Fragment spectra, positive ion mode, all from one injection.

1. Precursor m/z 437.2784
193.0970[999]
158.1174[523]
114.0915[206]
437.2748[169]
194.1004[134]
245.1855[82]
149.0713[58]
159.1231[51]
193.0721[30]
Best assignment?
Ion formula probably C22H37N4O5+. (p = 0.61). RT = 26 s

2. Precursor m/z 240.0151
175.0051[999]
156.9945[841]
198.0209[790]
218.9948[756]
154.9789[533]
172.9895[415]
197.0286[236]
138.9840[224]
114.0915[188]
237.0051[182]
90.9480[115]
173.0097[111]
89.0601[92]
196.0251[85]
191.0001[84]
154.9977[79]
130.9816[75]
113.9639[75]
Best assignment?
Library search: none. Formula candidates: C6H10NO7S+, score 0.10. RT = 49 s

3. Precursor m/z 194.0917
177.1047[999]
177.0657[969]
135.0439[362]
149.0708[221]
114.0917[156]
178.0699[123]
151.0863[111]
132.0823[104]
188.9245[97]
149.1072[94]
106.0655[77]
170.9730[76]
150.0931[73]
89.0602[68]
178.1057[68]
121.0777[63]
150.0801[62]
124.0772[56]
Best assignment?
Fragment formulas: 177.0657 C9H9N2O2+, 149.0708 C8H9N2O+, 135.0439 C8H7O2+. Composition C9H12N3O2+; not identified further. (p = 0.93). RT = 68 s

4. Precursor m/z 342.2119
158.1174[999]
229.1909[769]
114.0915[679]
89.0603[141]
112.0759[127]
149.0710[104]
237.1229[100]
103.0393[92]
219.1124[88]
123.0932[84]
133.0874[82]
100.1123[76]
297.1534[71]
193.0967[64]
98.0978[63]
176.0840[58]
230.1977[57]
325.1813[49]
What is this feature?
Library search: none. No confident formula. Low-mass fragments fit 123.0932 C7H11N2+, 103.0393 C4H7O3+, 100.1123 C6H14N+, 98.0978 C6H12N+, 89.0603 C4H9O2+. RT = 99 s

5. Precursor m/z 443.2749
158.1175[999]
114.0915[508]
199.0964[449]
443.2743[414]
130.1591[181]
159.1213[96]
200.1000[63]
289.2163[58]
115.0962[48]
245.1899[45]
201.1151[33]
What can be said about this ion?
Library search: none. Formula candidates: C22H39N2O7+, score 0.27. Low-mass fragments fit 130.1591 C8H20N+. RT = 104 s

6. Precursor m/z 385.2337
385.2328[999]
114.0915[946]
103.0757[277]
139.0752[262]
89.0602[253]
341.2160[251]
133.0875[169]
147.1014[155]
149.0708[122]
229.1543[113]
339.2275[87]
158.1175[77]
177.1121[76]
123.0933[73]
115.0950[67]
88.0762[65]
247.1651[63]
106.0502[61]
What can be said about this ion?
Ion C19H33N2O6+, likely [M+H]+ of C19H32N2O6; structure open. (p = 0.80). RT = 133 s

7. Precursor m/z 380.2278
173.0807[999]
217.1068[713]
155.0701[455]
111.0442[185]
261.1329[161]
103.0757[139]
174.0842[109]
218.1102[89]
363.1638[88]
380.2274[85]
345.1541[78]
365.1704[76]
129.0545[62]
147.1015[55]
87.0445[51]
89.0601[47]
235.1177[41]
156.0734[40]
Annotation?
Main product ions: 217.1068 C10H17O5+, 111.0442 C6H7O2+. Ion formula probably C17H34NO8+. (p = 0.75). RT = 189 s

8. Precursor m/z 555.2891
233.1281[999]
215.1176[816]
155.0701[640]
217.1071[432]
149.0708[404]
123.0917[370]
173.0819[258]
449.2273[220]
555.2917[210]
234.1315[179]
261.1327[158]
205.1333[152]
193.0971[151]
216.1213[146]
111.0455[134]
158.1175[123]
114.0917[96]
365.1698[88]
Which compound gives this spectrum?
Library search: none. No confident formula. Low-mass fragments fit 111.0455 C6H7O2+. RT = 198 s

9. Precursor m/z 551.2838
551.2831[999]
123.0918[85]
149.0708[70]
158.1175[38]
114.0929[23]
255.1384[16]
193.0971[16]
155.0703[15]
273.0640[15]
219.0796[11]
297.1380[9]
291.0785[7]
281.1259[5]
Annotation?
Composition C24H48KO11+; not identified further. Another ion of the same compound would help confirm this. RT = 210 s

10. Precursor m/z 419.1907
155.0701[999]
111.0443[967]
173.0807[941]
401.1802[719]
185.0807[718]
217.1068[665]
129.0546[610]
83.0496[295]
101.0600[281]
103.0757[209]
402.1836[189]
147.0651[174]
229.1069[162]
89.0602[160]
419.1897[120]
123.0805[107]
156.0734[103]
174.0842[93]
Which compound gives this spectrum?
Fragment formulas: 401.1802 C19H29O9+, 217.1068 C10H17O5+, 185.0807 C9H13O4+, 111.0443 C6H7O2+. Ion C19H31O10+, likely [M+H]+ of C19H30O10; structure open. (p = 0.77). RT = 213 s

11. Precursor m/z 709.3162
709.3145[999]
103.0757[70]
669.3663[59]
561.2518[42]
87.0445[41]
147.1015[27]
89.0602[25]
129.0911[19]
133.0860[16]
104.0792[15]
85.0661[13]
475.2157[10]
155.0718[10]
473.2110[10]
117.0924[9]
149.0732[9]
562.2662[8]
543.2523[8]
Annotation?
Ion formula probably C32H50N2NaO14+. Another ion of the same compound would help confirm this. (p = 0.83). RT = 221 s

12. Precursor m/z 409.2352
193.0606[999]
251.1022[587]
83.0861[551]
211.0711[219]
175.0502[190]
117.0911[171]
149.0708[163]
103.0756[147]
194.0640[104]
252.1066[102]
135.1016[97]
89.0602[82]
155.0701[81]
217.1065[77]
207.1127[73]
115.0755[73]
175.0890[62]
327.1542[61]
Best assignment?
Ion formula probably C21H33N2O6+. (p = 0.52). RT = 237 s

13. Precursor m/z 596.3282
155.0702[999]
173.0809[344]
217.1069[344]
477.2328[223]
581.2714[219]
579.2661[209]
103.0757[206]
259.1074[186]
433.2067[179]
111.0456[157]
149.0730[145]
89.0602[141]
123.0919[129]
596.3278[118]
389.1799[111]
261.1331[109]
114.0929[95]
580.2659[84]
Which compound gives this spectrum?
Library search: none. No confident formula. Low-mass fragments fit 114.0929 C6H12NO+, 111.0456 C6H7O2+, 89.0602 C4H9O2+. RT = 259 s

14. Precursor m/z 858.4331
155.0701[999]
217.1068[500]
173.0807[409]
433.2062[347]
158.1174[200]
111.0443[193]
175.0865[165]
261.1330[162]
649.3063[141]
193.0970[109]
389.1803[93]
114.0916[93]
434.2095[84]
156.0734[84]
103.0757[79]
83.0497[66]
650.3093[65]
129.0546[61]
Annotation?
Fragment formulas: 261.1330 C12H21O6+, 217.1068 C10H17O5+, 158.1174 C8H16NO2+, 111.0443 C6H7O2+. Ion formula probably C38H68NO20+. (p = 0.67). RT = 279 s

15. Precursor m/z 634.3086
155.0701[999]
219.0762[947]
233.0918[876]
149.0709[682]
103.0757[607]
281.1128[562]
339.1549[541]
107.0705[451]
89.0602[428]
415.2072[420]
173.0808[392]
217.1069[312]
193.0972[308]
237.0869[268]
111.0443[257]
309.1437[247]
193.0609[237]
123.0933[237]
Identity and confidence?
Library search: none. No confident formula. Low-mass fragments fit 123.0933 C7H11N2+, 107.0705 C4H11O3+, 89.0602 C4H9O2+. RT = 283 s

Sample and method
Sample origin: Homo sapiens
Mass spectrometer: Q Exactive
Study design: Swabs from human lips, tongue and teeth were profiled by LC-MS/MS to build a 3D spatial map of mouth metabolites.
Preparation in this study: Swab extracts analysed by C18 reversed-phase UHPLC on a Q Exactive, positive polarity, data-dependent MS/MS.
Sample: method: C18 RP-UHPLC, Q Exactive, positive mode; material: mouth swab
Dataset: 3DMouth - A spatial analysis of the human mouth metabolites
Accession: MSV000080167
